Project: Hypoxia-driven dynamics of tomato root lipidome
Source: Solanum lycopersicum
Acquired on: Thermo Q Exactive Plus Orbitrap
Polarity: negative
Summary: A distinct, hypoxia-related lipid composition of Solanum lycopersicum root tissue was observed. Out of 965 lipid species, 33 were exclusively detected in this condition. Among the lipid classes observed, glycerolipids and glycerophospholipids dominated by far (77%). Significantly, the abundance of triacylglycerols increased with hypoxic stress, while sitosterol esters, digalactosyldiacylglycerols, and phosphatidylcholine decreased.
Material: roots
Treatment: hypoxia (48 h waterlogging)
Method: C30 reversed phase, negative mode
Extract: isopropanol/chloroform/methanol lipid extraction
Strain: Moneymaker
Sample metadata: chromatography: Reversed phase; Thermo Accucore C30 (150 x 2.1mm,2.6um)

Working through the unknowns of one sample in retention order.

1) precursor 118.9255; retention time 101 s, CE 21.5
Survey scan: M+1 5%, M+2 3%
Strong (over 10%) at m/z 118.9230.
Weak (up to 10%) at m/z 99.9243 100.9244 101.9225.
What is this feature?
Reads as inorganic or metal-containing ion. (p = 0.80)

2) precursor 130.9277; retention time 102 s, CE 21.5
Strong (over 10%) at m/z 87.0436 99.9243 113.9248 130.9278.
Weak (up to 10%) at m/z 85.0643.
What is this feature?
Reads as inorganic or metal-containing ion. (p = 0.80)

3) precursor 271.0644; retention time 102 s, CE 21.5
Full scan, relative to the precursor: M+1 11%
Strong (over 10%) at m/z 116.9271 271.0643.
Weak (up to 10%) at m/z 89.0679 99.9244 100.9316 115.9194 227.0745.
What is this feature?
Reads as inorganic or metal-containing ion. (p = 0.80)

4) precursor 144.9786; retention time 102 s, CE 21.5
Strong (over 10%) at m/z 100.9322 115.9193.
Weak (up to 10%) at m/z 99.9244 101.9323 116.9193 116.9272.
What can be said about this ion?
Reads as inorganic or metal-containing ion. (p = 0.80) The spectrum may be mixed.

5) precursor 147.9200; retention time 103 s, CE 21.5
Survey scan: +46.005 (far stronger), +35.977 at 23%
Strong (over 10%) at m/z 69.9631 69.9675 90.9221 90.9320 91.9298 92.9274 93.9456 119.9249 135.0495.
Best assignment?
Reads as inorganic or metal-containing ion. (p = 0.80)

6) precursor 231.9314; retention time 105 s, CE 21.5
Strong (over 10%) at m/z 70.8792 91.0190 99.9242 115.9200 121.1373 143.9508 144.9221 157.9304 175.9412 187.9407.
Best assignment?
Reads as inorganic or metal-containing ion. (p = 0.80)

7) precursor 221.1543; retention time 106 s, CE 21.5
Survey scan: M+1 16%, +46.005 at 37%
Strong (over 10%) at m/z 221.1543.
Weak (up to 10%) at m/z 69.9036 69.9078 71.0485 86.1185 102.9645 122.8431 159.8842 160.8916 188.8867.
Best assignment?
Ion formula probably C14H21O2-. A better scan would help confirm this.

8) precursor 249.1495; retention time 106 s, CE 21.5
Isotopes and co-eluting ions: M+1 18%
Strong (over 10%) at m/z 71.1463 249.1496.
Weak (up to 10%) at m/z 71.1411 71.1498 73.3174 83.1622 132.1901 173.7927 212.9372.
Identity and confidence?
Ion formula probably C15H21O3-. A better scan would help confirm this.

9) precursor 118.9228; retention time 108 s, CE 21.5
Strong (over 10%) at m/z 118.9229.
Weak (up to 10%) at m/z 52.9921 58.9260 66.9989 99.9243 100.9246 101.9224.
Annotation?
Reads as inorganic or metal-containing ion. (p = 0.80)

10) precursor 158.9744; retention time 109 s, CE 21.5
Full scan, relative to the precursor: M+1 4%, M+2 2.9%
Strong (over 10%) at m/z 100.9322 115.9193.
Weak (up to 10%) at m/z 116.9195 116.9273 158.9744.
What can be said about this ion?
Reads as inorganic or metal-containing ion. (p = 0.80)

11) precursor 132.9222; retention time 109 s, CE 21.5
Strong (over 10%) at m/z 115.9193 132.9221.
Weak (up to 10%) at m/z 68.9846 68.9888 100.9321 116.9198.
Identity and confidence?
Reads as inorganic or metal-containing ion. A better scan would help confirm this. (p = 0.76)

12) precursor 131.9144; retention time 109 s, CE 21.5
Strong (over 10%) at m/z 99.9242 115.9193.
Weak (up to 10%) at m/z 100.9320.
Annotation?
Reads as inorganic or metal-containing ion. A better scan would help confirm this. (p = 0.78)

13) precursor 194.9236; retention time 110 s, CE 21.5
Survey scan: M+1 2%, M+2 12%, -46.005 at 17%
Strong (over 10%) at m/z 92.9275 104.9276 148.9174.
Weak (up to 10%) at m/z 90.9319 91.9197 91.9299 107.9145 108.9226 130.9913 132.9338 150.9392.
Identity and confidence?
Reads as inorganic or metal-containing ion. (p = 0.80)

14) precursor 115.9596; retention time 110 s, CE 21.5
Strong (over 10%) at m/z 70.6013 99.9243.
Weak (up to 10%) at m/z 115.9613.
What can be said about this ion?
Reads as inorganic or metal-containing ion. A better scan would help confirm this. (p = 0.78) The spectrum may be mixed.

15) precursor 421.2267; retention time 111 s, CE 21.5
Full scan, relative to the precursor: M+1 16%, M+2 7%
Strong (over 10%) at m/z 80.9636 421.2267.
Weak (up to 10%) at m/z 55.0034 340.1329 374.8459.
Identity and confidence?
Ion formula probably C20H37O7S-.

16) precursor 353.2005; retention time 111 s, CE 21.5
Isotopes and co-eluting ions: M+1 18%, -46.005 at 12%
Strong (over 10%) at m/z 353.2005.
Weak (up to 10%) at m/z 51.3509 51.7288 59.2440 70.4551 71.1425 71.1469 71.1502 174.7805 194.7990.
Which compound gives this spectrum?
Ion formula probably C16H33O6S-. This ion alone may not settle the call.

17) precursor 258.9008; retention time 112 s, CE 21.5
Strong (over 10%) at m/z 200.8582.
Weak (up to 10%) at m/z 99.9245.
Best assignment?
Reads as inorganic or metal-containing ion. (p = 0.65)

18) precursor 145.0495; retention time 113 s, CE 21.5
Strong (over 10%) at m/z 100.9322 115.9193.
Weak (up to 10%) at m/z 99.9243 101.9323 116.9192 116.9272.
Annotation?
Reads as inorganic or metal-containing ion. (p = 0.80) The spectrum may be mixed.

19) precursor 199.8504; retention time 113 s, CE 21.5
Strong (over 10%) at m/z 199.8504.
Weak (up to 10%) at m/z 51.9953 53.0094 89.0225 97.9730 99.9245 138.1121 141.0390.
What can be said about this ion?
Reads as inorganic or metal-containing ion. A better scan would help confirm this. (p = 0.78)

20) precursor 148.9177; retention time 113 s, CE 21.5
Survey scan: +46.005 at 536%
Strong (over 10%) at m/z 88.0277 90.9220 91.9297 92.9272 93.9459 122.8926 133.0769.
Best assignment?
Reads as inorganic or metal-containing ion. (p = 0.80)

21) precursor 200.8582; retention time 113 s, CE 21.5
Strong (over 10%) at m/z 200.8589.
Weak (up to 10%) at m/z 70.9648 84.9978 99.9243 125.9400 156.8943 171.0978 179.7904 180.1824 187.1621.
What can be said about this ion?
Reads as inorganic or metal-containing ion. (p = 0.65)

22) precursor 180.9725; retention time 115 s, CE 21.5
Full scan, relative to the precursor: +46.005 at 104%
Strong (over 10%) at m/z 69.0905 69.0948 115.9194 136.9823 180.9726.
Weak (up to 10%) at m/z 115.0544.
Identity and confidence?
Reads as inorganic or metal-containing ion. A better scan would help confirm this. (p = 0.78)
